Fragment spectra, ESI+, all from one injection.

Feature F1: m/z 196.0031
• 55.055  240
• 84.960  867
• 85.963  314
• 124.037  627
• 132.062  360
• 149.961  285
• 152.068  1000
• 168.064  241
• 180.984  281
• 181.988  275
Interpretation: Probably not a sample metabolite as such: iron adduct ion, FeC4H12O5+. A better scan would help confirm this. Confidence 0.95. Eluted at 1.5 min.

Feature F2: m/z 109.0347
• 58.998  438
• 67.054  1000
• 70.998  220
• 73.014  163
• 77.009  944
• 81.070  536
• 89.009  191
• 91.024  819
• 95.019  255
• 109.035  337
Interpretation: Probably not a sample metabolite as such: magnesium adduct ion, MgCH9O4+. Confidence 0.77. Eluted at 1.8 min.

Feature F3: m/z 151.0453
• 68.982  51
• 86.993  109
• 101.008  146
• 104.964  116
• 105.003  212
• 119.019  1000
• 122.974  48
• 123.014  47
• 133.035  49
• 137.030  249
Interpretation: Precursor loses CH4O to 119.019, C2H6O to 105.003. Eluted at 1.5 min.

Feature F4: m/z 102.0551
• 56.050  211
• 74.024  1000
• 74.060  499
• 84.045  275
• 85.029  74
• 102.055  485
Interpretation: [M+H]+ of C4H7NO2, probably Homoserine lactone, NC1CCOC1=O. Class: Carboxylic acids and derivatives. Confidence 0.76. Eluted at 1.9 min.
Ranked candidates for C4H7NO2 [M+H]+: Homoserine lactone, NC1CCOC1=O 76%; other 24%
Fragment ions: 56.050 C3H6N+ (loss of CH2O2); 74.024 C2H4NO2+ (loss of C2H4); 74.060 C3H8NO+ (loss of CO); 84.045 C4H6NO+ (loss of H2O); 85.029 C4H5O2+ (loss of NH3); 102.055 precursor

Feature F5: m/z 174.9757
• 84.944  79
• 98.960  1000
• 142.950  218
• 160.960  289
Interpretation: Likely inorganic or metal-containing ion. Confidence 0.80. Eluted at 1.8 min.

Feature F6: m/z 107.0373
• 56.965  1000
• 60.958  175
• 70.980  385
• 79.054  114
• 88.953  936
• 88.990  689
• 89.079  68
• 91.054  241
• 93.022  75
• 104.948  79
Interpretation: Not annotated. Eluted at 1.8 min.

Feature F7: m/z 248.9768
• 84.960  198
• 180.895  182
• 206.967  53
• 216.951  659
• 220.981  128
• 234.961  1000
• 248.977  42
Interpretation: Likely inorganic or metal-containing ion. Confidence 0.80. Eluted at 1.8 min.

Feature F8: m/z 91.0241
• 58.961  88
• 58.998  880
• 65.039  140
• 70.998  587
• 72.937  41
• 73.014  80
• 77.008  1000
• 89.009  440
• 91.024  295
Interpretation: Precursor loses CH4O to 58.998. Eluted at 1.8 min.

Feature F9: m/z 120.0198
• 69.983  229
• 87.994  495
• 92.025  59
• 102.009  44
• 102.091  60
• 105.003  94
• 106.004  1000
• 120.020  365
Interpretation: Ion formula probably C5H2N3O+. May be an in-source fragment. Confidence 0.89. Eluted at 1.8 min.
Fragment ions: 92.025 C4H2N3+ (loss of CO); 106.004 C4N3O+ (loss of CH2); 120.020 precursor

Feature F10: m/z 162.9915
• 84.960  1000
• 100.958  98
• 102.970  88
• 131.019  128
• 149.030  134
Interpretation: Probably not a sample metabolite as such: magnesium adduct ion, MgC3H7O4S+. Confidence 0.76. Eluted at 1.8 min.

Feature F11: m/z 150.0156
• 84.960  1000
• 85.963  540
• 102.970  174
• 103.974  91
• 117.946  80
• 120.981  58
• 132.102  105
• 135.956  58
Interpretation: Likely inorganic or metal-containing ion. Confidence 0.80. Eluted at 1.8 min.

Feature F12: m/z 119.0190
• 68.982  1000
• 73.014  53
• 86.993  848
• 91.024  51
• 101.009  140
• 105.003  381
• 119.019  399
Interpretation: Probably not a sample metabolite as such: magnesium adduct ion, MgC2H7O4+. Confidence 0.95. Eluted at 1.8 min.

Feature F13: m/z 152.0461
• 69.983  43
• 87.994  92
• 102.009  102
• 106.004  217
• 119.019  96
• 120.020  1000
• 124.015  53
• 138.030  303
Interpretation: Likely formula C6H5N3O2 ([M+H]+, ion C6H6N3O2+). Confidence 0.90. Eluted at 1.8 min.
Fragment ions: 106.004 C4N3O+ (loss of C2H6O); 124.015 C4H2N3O2+ (loss of C2H4); 138.030 C5H4N3O2+ (loss of CH2)

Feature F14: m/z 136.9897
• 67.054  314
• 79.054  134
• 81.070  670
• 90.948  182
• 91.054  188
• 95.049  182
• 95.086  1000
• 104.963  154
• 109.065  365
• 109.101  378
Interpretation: Precursor loses CH4O to 104.963, C2H6O to 90.948. Eluted at 1.5 min.

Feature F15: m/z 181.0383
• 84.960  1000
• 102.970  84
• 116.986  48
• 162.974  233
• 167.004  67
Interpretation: Likely inorganic or metal-containing ion. Confidence 0.80. Eluted at 1.8 min.

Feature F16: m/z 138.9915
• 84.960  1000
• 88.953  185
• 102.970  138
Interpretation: Likely inorganic or metal-containing ion. Confidence 0.80. Eluted at 1.8 min.

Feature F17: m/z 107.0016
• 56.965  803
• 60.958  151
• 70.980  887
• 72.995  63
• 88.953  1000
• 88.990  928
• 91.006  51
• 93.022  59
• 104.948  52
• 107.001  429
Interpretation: Likely inorganic or metal-containing ion. A better scan would help confirm this. Confidence 0.78. Eluted at 1.7 min.

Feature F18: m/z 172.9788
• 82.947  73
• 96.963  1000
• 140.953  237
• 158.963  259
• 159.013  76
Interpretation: Likely inorganic or metal-containing ion. Confidence 0.80. Eluted at 1.8 min.

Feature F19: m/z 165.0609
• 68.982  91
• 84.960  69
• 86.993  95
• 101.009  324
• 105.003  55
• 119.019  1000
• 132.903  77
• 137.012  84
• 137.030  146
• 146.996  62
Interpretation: Probably not a sample metabolite as such: magnesium adduct ion, MgC4H13O5+. A better scan would help confirm this. Confidence 0.92. Eluted at 1.7 min.

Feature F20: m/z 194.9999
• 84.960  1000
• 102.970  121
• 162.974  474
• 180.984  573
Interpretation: Likely inorganic or metal-containing ion. Confidence 0.80. Eluted at 1.7 min.

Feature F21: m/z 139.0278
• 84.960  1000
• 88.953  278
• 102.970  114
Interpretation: Likely inorganic or metal-containing ion. Confidence 0.80. Eluted at 1.8 min.

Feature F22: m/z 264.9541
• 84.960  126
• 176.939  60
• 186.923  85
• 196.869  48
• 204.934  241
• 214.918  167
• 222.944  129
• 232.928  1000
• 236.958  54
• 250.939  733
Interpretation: Likely inorganic or metal-containing ion. Confidence 0.80. Eluted at 1.8 min.

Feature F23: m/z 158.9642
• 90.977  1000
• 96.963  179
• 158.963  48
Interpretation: Likely inorganic or metal-containing ion. Confidence 0.65. Eluted at 1.9 min.

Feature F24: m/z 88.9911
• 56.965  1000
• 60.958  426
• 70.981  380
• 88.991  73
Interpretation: Likely inorganic or metal-containing ion. Confidence 0.80. Eluted at 1.7 min.

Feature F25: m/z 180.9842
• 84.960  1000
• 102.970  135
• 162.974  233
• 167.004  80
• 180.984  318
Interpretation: Likely inorganic or metal-containing ion. Confidence 0.80. Eluted at 1.8 min.

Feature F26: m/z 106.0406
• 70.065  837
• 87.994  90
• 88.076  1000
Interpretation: Fragments with one fitting formula: 70.065 C4H8N+. Commonly read as 70.065 (proline immonium), though other structures fit. Eluted at 1.8 min.

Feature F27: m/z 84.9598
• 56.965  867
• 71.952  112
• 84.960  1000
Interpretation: Likely inorganic or metal-containing ion. A better scan would help confirm this. Confidence 0.75. Eluted at 1.8 min.

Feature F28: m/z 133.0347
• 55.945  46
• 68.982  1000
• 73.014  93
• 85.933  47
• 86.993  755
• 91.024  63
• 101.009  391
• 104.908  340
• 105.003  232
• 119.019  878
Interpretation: Probably not a sample metabolite as such: magnesium adduct ion, MgC3H9O4+. Confidence 0.88. Eluted at 1.7 min.

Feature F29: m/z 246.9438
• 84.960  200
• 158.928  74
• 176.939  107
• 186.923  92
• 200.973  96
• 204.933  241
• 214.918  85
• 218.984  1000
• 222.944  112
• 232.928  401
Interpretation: Likely inorganic or metal-containing ion. Confidence 0.80. Eluted at 1.6 min.

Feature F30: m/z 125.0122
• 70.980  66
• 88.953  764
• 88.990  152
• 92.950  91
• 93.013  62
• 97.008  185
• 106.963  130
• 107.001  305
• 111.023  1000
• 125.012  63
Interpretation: Precursor loses H2O to 107.001, 2 H2O to 88.990. Eluted at 1.8 min.

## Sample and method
Instrument: Q Exactive HF
Extract: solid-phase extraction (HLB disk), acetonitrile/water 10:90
Material: river surface water
Setting: river, Luxembourg monitoring
Method: LC-HRMS Q Exactive HF, positive mode
Title: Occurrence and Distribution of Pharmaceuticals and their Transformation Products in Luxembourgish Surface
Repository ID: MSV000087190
